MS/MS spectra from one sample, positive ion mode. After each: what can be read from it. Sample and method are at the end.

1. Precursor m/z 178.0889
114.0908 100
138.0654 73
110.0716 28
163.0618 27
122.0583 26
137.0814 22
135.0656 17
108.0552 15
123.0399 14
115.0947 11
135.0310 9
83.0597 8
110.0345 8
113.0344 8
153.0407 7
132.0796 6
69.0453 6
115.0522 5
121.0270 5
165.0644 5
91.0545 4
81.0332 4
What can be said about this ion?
No confident formula. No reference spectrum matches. It comes off at 38 s.

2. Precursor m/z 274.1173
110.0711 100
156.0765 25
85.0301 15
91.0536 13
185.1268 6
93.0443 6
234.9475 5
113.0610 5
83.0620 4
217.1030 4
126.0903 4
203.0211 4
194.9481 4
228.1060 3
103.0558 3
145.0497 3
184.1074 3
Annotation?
[M+H]+ of C14H15N3O3; best candidate, uncertain: O=C(Cc1ccccc1)NC(Cc1cnc[nH]1)C(=O)O. Class: Carboxylic acids and derivatives. A better scan would help confirm this. (p = 0.55). It comes off at 44 s.
Fragment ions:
- m/z 156.0765 C6H10N3O2+
- m/z 126.0903 C7H12NO+
- m/z 110.0711 C5H8N3+
- m/z 93.0443 C5H5N2+
- m/z 91.0536 C7H7+
Possible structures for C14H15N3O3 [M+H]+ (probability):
- O=C(Cc1ccccc1)NC(Cc1cnc[nH]1)C(=O)O, p=0.55
- other, p=0.45

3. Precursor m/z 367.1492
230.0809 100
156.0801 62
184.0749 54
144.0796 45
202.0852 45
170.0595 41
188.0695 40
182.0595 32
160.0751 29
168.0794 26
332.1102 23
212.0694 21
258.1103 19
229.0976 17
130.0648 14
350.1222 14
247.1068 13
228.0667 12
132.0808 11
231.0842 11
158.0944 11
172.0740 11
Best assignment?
Losses from the precursor: NH3 to 350.1222. Tentative formulas, best first: C17H23N2O7+ 0.86. If C17H23N2O7+: fragments: 350.1222 C17H20NO7+, 332.1102 C17H18NO6+, 258.1103 C15H16NO3+, 247.1068 C13H15N2O3+, 230.0809 C13H12NO3+, 229.0976 C13H13N2O2+, 202.0852 C12H12NO2+, 188.0695 C11H10NO2+, 184.0749 C12H10NO+, 182.0595 C12H8NO+, 170.0595 C11H8NO+, 168.0794 C12H10N+, 160.0751 C10H10NO+, 156.0801 C11H10N+, 144.0796 C10H10N+, 132.0808 C9H10N+, 130.0648 C9H8N+. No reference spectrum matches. It comes off at 31 s.

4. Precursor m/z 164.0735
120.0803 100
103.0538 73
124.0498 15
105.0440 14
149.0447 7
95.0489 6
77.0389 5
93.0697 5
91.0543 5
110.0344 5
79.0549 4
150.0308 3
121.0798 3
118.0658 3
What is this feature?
Best ion formula, uncertain: C6H14NO2S+. This spectrum alone may not be enough to confirm it. Much of the strong signal is not assigned to this ion. It comes off at 28 s.

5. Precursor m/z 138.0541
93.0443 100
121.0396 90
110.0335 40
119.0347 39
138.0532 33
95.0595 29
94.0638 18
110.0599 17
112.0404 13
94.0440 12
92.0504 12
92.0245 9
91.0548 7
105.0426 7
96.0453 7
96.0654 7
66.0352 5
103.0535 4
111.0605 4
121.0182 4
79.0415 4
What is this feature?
Ion formula C7H8NO2+; adduct and structure open. Much of the strong signal is not assigned to this ion. It comes off at 21 s.

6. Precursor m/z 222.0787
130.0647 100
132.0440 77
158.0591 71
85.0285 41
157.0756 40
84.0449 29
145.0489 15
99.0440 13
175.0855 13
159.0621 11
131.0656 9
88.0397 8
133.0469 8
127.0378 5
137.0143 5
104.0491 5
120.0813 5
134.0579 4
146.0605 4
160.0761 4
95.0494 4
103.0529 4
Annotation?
Best ion formula, uncertain: C8H16NO4S+. This spectrum alone may not be enough to confirm it. It comes off at 26 s.

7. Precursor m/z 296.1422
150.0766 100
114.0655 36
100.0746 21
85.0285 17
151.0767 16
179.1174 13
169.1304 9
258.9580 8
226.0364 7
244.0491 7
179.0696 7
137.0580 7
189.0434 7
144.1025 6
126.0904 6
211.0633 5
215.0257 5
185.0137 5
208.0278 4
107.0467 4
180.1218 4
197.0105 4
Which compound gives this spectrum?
Small ions: 144.1025 C7H14NO2+, 114.0655 C4H8N3O+, 85.0285 C4H5O2+. No confident formula. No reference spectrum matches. It comes off at 48 s.

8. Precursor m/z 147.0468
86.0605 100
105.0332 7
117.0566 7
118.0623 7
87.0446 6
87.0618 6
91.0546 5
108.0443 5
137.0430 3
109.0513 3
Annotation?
Small ions: 87.0446 C4H7O2+, 86.0605 C4H8NO+. No confident formula. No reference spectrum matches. It comes off at 26 s.

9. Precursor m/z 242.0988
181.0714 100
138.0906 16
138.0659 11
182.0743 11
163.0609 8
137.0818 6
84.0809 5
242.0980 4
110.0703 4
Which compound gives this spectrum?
Likely pantothenic acid, CC(C)(CO)C(O)C(=O)NCCC(=O)O (C9H17NO5, [M+Na]+). This ion alone may not settle the call. (p = 0.81). It comes off at 38 s.
Fragment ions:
- m/z 242.0980 precursor
- m/z 163.0609 C6H11O5+ (loss of C3H6NNa)
- m/z 138.0906 C8H12NO+
- m/z 84.0809 C5H10N+

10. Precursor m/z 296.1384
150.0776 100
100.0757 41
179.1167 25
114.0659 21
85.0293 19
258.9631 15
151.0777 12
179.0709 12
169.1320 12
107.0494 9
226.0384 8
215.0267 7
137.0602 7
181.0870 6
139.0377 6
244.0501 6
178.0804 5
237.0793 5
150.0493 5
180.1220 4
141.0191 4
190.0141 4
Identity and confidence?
Tentative formulas, best first: C17H18N3O2+ 0.85. If right, neutral C17H17N3O2, [M+H]+. If C17H18N3O2+: peaks explained: 137.0602 C8H9O2+, 114.0659 C4H8N3O+, 107.0494 C7H7O+, 100.0757 C5H10NO+, 85.0293 C4H5O2+. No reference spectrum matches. It comes off at 50 s.

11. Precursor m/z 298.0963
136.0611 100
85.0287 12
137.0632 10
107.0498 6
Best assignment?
Tentatively 5'-methylthioadenosine, CSCC1OC(n2cnc3c(N)ncnc32)C(O)C1O or a related isomer (C11H15N5O3S, [M+H]+). (p = 0.63). It comes off at 58 s.
Fragment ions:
- m/z 136.0611 C5H6N5+
- m/z 107.0498 C7H7O+
- m/z 85.0287 C4H5O2+
Possible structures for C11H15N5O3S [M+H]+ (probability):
- 5'-methylthioadenosine, CSCC1OC(n2cnc3c(N)ncnc32)C(O)C1O, p=0.23
- CCSC1OC(n2cnc3c(N)ncnc32)C(O)C1O (in silico), p=0.03
- other, p=0.74

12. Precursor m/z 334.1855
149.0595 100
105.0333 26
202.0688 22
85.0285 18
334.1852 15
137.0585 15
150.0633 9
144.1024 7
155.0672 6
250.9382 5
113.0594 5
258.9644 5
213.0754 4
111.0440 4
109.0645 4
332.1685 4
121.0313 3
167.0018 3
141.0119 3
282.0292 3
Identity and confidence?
Ion formula C15H28NO7+; adduct and structure open. A better scan would help confirm this. (p = 0.96). It comes off at 44 s.
Fragment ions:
- m/z 334.1852 precursor
- m/z 149.0595 C9H9O2+
- m/z 144.1024 C7H14NO2+
- m/z 137.0585 C8H9O2+
- m/z 113.0594 C6H9O2+
- m/z 111.0440 C6H7O2+
- m/z 109.0645 C7H9O+
- m/z 105.0333 C7H5O+
- m/z 85.0285 C4H5O2+

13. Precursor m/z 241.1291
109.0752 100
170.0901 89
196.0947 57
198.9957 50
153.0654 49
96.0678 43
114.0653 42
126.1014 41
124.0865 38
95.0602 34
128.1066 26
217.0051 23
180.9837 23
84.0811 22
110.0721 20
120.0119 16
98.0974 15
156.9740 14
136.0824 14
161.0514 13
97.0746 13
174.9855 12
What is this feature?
[M+H]+ of C10H16N4O3; best candidate, uncertain: Anserine, Cn1cncc1CC(NC(=O)CCN)C(=O)O. (p = 0.52). It comes off at 20 s.
Fragment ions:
- m/z 196.0947 C8H12N4O2+•
- m/z 153.0654 C7H9N2O2+ (loss of C3H8N2O)
- m/z 128.1066 C7H14NO+
- m/z 126.1014 C6H12N3+
- m/z 124.0865 C6H10N3+
- m/z 114.0653 C4H8N3O+
- m/z 109.0752 C6H9N2+
- m/z 98.0974 C6H12N+
- m/z 95.0602 C5H7N2+
- m/z 84.0811 C5H10N+
Possible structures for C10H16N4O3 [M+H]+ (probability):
- Anserine, Cn1cncc1CC(NC(=O)CCN)C(=O)O, p=0.52
- Balenine, Cn1cnc(CC(NC(=O)CCN)C(=O)O)c1, p=0.07
- other, p=0.41

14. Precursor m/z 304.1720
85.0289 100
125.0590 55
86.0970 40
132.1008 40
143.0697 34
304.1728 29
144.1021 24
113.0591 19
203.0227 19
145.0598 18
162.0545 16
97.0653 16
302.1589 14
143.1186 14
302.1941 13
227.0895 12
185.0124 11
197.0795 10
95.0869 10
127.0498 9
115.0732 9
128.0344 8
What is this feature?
C14H26NO6+; most likely C14H25NO6 as [M+H]+. No structure assigned. (p = 0.88). It comes off at 52 s.
Fragment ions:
- m/z 304.1728 precursor
- m/z 227.0895 C11H15O5+ (loss of C3H11NO)
- m/z 162.0545 C9H8NO2+
- m/z 144.1021 C7H14NO2+
- m/z 143.0697 C7H11O3+
- m/z 132.1008 C6H14NO2+
- m/z 128.0344 C5H6NO3+
- m/z 125.0590 C7H9O2+
- m/z 113.0591 C6H9O2+
- m/z 97.0653 C6H9O+
- m/z 86.0970 C5H12N+
- m/z 85.0289 C4H5O2+

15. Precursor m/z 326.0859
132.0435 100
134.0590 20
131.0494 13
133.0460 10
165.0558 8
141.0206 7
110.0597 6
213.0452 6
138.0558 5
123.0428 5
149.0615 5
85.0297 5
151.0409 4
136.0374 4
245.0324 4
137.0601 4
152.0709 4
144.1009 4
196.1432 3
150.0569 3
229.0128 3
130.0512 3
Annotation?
C14H16NO8+; most likely C14H15NO8 as [M+H]+. No structure assigned. (p = 0.86). It comes off at 54 s.
Fragment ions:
- m/z 138.0558 C7H8NO2+
- m/z 134.0590 C8H8NO+
- m/z 132.0435 C8H6NO+
- m/z 131.0494 C9H7O+
- m/z 123.0428 C7H7O2+
- m/z 110.0597 C6H8NO+
Possible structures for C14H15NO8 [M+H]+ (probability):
- O=C1Nc2ccccc2C1OC1OC(C(=O)O)C(O)C(O)C1O (in silico), p=0.20
- Dihyroxy-1H-indole glucuronide I, O=C(O)C1OC(Oc2cc3[nH]ccc3cc2O)C(O)C(O)C1O, p=0.04
- other, p=0.76

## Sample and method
Species: Homo sapiens
Acquired on: impact
Clinical group: non-type 1 diabetes
Material: Urine
Method: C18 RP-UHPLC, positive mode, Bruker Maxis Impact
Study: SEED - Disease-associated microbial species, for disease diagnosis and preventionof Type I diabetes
